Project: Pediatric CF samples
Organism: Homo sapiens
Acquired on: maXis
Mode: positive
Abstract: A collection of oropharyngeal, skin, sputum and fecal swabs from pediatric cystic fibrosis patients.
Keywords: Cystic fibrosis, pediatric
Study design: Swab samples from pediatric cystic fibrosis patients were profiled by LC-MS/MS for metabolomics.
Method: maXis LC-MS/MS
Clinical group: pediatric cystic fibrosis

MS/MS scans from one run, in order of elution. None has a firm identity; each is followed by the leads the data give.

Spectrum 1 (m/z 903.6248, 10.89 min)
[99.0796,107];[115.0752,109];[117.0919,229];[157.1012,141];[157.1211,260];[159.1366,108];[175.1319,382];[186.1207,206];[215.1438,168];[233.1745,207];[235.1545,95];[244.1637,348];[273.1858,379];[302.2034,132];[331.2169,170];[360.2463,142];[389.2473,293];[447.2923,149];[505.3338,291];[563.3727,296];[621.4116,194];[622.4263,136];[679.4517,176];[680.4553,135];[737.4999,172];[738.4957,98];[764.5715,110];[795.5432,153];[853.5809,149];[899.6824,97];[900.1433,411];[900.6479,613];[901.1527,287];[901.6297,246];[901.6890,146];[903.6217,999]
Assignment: Fragments with one fitting formula: 157.1012 C12H13+, 115.0752 C6H11O2+.

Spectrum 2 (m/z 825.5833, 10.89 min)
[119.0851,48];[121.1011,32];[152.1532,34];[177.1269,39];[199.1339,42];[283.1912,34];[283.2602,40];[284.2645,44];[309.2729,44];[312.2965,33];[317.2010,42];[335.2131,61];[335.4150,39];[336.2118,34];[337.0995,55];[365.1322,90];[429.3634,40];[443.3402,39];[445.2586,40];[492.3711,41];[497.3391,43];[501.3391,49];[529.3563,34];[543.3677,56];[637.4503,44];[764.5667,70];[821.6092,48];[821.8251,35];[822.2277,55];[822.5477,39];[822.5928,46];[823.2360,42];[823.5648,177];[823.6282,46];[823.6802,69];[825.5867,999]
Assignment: Fragments with one fitting formula: 121.1011 C9H13+, 119.0851 C9H11+.

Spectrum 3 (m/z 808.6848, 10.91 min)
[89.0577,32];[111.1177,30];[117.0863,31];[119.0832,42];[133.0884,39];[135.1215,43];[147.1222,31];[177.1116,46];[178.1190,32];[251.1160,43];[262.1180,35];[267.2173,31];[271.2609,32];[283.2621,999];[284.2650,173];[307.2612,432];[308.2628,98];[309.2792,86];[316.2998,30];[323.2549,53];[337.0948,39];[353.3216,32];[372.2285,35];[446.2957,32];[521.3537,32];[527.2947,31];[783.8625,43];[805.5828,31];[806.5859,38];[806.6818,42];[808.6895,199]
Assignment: [M+NH4]+ of C45H90O10; probably CCCCCCCCCCCCCCCC(=O)OCCOCCOCCOCCOCCOCCOCCOCCOCCCCCCCCCCCCC or a near isomer. Estimated probability 0.70.
Chance of each structure for C45H90O10 [M+NH4]+: CCCCCCCCCCCCCCCC(=O)OCCOCCOCCOCCOCCOCCOCCOCCOCCCCCCCCCCCCC (70%) | none of these (30%)
Annotated peaks: m/z 283.2621 C18H35O2+ | m/z 307.2612 C20H35O2+ | m/z 309.2792 C20H37O2+ | m/z 808.6895 C45H94NO10+ (precursor)

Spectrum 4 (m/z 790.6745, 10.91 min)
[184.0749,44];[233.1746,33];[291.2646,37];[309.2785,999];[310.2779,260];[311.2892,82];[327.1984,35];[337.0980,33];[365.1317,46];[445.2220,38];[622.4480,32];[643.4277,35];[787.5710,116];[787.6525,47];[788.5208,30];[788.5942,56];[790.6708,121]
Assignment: C45H92NO9+; most likely C45H88O9 as [M+NH4]+. No structure assigned. Estimated probability 0.75.
Chance of each structure for C45H88O9 [M+NH4]+: CCCCCCCCC=CCCCCCCCC(=O)OCCOCCOCCOCCOCCOCCOCCOCCCCCCCCCCCCC (in silico) (20%) | none of these (80%)
Annotated peaks: m/z 184.0749 C12H10NO+ | m/z 309.2785 C20H37O2+ | m/z 790.6708 C45H92NO9+ (precursor)

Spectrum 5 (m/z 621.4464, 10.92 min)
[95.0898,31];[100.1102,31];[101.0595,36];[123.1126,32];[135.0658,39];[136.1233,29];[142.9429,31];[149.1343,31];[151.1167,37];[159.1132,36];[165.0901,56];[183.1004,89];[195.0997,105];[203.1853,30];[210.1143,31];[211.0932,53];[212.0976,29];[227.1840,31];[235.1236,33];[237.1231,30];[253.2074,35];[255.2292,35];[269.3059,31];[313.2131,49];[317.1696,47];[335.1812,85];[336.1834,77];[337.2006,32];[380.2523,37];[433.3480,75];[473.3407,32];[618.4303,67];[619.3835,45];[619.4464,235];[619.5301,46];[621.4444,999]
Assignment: Ion formula probably C38H62NaO5+. Another ion of the same compound would help confirm this.

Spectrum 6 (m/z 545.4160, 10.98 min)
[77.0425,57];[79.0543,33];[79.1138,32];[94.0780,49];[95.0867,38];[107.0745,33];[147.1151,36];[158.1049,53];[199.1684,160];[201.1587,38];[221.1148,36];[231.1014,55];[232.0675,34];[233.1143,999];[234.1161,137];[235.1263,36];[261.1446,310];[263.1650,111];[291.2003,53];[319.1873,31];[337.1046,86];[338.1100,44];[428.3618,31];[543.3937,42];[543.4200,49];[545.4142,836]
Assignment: C32H58NaO5+; most likely C32H58O5 as [M+Na]+. No structure assigned. A better scan would help confirm this. Estimated probability 0.78.
Annotated peaks: m/z 199.1684 C12H23O2+ | m/z 233.1143 C12H18NaO3+ | m/z 261.1446 C14H22NaO3+ | m/z 545.4142 C32H58NaO5+ (precursor)

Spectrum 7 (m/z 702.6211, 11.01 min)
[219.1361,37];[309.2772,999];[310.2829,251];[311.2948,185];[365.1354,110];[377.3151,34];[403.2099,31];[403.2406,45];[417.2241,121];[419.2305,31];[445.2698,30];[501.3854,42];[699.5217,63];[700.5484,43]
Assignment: Ion formula probably C41H84NO7+. Estimated probability 0.55.
Annotated peaks: m/z 309.2772 C20H37O2+ | m/z 311.2948 C20H39O2+

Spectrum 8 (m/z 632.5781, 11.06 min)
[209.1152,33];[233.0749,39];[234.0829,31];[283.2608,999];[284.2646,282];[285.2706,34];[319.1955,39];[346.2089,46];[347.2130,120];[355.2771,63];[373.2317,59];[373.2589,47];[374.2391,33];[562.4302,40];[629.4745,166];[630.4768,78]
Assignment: Ion formula C37H78NO6+; adduct and structure open. A better scan would help confirm this.

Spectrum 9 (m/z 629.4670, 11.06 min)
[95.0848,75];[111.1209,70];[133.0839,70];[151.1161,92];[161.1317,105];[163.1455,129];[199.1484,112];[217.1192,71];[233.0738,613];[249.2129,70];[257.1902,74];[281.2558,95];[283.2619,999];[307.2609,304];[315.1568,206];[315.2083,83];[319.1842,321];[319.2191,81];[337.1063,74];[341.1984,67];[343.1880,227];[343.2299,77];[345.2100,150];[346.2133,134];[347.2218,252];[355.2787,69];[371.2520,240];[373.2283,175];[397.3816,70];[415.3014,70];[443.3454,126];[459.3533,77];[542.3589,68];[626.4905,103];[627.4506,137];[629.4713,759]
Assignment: Fragments with one fitting formula: 161.1317 C12H17+, 95.0848 C7H11+.

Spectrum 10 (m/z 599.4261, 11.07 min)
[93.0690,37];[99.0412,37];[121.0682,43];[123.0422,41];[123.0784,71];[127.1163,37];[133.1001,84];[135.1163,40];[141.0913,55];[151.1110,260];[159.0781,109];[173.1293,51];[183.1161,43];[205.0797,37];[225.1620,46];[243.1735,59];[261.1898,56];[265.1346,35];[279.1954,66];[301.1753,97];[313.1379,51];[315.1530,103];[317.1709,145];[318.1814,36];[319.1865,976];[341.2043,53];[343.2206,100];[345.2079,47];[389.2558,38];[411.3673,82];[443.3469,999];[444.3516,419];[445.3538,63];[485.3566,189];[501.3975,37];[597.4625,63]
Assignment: Fragments with one fitting formula: 141.0913 C8H13O2+, 133.1001 C10H13+.

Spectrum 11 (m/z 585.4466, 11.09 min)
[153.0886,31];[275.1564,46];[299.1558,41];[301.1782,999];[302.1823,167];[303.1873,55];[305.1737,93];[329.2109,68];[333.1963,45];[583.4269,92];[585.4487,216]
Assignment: Ion formula probably C37H61O5+. A better scan would help confirm this. Estimated probability 0.73.
Chance of each structure for C37H60O5 [M+H]+: Hericene C, CCCCCCCCCCCCCCCCCC(=O)OCc1cc(OC)c(CC=C(C)CCC=C(C)C)c(O)c1C=O (24%) | none of these (76%)
Annotated peaks: m/z 301.1782 C19H25O3+ | m/z 305.1737 C18H25O4+ | m/z 329.2109 C21H29O3+ | m/z 585.4487 C37H61O5+ (precursor)

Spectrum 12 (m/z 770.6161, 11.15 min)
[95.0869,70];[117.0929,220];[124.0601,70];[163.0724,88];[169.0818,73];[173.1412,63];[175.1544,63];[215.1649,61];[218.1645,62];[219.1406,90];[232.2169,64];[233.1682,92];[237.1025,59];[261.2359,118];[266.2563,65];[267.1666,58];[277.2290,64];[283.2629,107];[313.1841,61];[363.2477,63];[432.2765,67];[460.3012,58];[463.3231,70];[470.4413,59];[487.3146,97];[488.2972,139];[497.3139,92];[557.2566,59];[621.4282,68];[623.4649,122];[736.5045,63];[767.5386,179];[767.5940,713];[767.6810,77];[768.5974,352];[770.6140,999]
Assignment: No annotation.

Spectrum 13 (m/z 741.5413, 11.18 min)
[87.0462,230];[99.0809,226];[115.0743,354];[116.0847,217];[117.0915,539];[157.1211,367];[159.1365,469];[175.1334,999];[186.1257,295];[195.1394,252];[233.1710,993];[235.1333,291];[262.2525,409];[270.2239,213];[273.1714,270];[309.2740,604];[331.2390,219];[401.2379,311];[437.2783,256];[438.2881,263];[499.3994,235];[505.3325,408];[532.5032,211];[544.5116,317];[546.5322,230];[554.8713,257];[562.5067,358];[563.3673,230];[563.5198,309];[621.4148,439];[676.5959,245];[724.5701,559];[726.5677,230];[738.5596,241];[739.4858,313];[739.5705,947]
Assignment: Fragments with one fitting formula: 117.0915 C6H13O2+, 99.0809 C6H11O+.

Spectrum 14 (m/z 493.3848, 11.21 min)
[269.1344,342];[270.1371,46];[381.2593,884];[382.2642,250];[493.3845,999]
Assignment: C28H54NaO5+; most likely C28H54O5 as [M+Na]+. No structure assigned. Estimated probability 0.83.
Chance of each structure for C28H54O5 [M+Na]+: 2-ethylhexyl 6-[6-(2-ethylhexoxy)-6-oxohexoxy]hexanoate, CCCCC(CC)COC(=O)CCCCCOCCCCCC(=O)OCC(CC)CCCC (21%) | CCCCC(CC)COC(=O)CC(OCC(CC)CCCC)C(=O)OCC(CC)CCCC (in silico) (3%) | none of these (76%)
Annotated peaks: m/z 269.1344 C12H22NaO5+ | m/z 381.2593 C20H38NaO5+ | m/z 493.3845 C28H54NaO5+ (precursor)

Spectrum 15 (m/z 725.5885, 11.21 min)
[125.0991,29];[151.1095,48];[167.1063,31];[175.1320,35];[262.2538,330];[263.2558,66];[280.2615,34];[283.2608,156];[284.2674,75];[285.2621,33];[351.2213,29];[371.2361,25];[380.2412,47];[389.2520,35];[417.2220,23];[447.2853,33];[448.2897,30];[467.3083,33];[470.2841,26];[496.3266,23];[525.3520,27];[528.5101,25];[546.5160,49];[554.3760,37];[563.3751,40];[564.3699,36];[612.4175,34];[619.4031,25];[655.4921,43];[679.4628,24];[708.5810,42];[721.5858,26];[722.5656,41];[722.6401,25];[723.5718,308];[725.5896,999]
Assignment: Ion formula probably C41H82NaO8+. Another ion of the same compound would help confirm this.

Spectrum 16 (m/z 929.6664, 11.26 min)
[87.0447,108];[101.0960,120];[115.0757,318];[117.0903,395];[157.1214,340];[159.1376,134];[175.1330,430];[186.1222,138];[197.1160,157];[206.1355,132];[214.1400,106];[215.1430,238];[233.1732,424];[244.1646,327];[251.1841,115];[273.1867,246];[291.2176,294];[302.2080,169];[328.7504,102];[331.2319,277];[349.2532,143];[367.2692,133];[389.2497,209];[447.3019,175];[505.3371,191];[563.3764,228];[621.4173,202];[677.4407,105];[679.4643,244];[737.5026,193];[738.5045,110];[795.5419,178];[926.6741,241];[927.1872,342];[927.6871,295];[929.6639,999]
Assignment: Fragments with one fitting formula: 159.1376 C9H19O2+, 115.0757 C6H11O2+, 101.0960 C6H13O+.
